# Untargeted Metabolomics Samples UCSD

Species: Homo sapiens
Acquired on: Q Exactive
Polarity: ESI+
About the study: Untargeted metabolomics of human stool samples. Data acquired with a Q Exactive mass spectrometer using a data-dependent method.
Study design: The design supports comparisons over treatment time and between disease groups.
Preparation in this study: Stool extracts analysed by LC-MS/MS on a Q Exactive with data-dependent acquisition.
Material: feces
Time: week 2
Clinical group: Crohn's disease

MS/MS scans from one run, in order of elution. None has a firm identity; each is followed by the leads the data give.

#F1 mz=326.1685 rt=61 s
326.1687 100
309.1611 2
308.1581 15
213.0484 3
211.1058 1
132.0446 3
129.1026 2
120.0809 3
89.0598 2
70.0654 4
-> Main product ions: 308.1581 C13H23N3NaO4+, 213.0484 C6H10N2NaO5+, 132.0446 C8H6NO+, 120.0809 C8H10N+, 89.0598 C4H9O2+, 70.0654 C4H8N+. Best ion formula, uncertain: C13H25N3NaO5+. (p = 0.55)

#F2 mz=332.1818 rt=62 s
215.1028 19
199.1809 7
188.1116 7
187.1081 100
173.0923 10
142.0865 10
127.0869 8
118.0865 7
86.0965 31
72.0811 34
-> Main product ions: 215.1028 C9H15N2O4+, 187.1081 C8H15N2O3+, 86.0965 C5H12N+, 72.0811 C4H10N+. Tentatively Asp-Val-Val, CC(C)C(NC(=O)C(NC(=O)C(N)CC(=O)O)C(C)C)C(=O)O or a related isomer (C14H25N3O6, [M+H]+). Class: Polypeptides. (p = 0.63).
Ranked candidates for C14H25N3O6 [M+H]+: Asp-Val-Val, CC(C)C(NC(=O)C(NC(=O)C(N)CC(=O)O)C(C)C)C(=O)O (0.63); other (0.37)

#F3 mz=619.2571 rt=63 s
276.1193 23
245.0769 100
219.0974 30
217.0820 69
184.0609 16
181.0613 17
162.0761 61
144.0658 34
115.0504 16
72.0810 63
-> Ranked ion formulas (unconfirmed): C24H39N6O13+, score 0.09. By mass alone: 162.0761 C6H12NO4+, 144.0658 C6H10NO3+, 72.0810 C4H10N+.

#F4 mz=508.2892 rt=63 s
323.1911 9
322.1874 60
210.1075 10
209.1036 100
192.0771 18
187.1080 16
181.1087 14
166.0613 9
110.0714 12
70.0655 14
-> Assigned ions: 322.1874 C15H24N5O3+, 209.1036 C9H13N4O2+, 192.0771 C9H10N3O2+, 187.1080 C8H15N2O3+, 181.1087 C8H13N4O+, 70.0655 C4H8N+. C23H38N7O6+; most likely C23H37N7O6 as [M+H]+. No structure assigned. Class: Polypeptides. (p = 0.82)

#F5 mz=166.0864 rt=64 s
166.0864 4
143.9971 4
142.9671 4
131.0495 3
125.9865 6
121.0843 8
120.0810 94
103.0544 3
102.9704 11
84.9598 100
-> The ion is C9H12NO2+. May be an in-source fragment. Some main peaks are unassigned, so the spectrum may be mixed.

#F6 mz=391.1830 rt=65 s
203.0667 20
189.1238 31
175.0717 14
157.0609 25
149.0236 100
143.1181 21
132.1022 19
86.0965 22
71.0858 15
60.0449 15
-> Assigned ions: 189.1238 C8H17N2O3+, 149.0236 C8H5O3+. C15H27N4O8+; most likely C15H26N4O8 as [M+H]+. No structure assigned. (p = 0.75).
Ranked candidates for C15H26N4O8 [M+H]+: CCC(C)C(NC(=O)CNC(=O)C(CC(=O)O)NC(=O)C(N)CO)C(=O)O (in silico) (0.07); CC(C)CC(NC(=O)CNC(=O)C(CC(=O)O)NC(=O)C(N)CO)C(=O)O (in silico) (0.03); other (0.90)

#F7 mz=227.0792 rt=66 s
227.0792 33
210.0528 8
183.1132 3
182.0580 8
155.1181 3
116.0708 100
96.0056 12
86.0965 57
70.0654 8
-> Fragment formulas: 210.0528 C11H9NNaO2+, 182.0580 C10H9NNaO+, 116.0708 C5H10NO2+, 96.0056 C2H3NNaO2+. Tentatively Tryptophan, NC(Cc1c[nH]c2ccccc12)C(=O)O (C11H12N2O2, [M+Na]+). (p = 0.58).
Ranked candidates for C11H12N2O2 [M+Na]+: Tryptophan, NC(Cc1c[nH]c2ccccc12)C(=O)O (0.58); other (0.42)

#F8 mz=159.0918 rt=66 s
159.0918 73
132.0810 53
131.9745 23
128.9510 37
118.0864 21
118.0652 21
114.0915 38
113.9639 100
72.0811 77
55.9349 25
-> Fragments: 132.0810 C9H10N+, 118.0652 C8H8N+. Best ion formula, uncertain: C10H11N2+. Some main peaks are unassigned, so the spectrum may be mixed.

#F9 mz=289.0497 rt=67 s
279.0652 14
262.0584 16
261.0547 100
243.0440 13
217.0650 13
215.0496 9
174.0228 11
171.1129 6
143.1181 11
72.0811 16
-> Assigned ions: 261.0547 C17H9O3+, 217.0650 C16H9O+. Best ion formula, uncertain: C18H9O4+. (p = 0.58)

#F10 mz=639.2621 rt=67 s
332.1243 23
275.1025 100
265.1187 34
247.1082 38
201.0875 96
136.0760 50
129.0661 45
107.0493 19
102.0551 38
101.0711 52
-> Best ion formula, uncertain: C25H40N6NaO12+. This ion alone may not settle the call. (p = 0.52)

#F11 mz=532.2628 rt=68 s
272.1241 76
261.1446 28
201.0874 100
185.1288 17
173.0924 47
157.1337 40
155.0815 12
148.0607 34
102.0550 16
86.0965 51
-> Peaks explained: 272.1241 C11H18N3O5+, 201.0874 C8H13N2O4+, 173.0924 C7H13N2O3+, 157.1337 C8H17N2O+, 148.0607 C5H10NO4+, 86.0965 C5H12N+. C22H38N5O10+; most likely C22H37N5O10 as [M+H]+. No structure assigned. (p = 0.89)

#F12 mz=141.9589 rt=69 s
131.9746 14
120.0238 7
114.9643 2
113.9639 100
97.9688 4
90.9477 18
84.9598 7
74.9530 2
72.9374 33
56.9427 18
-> Reads as inorganic or metal-containing ion. (p = 0.80)

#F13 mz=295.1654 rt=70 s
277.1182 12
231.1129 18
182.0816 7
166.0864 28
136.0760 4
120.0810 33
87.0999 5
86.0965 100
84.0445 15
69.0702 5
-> Tentatively H-Leu-Tyr-OH, CC(C)CC(N)C(=O)NC(Cc1ccc(O)cc1)C(=O)O or a related isomer (C15H22N2O4, [M+H]+). Class: Carboxylic acids and derivatives. (p = 0.55).
Ranked candidates for C15H22N2O4 [M+H]+: H-Leu-Tyr-OH, CC(C)CC(N)C(=O)NC(Cc1ccc(O)cc1)C(=O)O (0.55); Ile-Tyr, CCC(C)C(N)C(=O)NC(Cc1ccc(O)cc1)C(=O)O (0.11); other (0.34)

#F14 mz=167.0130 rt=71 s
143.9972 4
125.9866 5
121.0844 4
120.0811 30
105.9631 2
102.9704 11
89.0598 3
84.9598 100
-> Reads as calcium adduct ion (CaC5H7N2O2+). (p = 0.86)

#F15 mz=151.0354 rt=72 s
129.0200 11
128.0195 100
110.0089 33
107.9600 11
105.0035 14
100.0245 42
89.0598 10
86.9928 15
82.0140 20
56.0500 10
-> Reads as magnesium adduct ion (MgC5H7N2O2+). (p = 0.79)
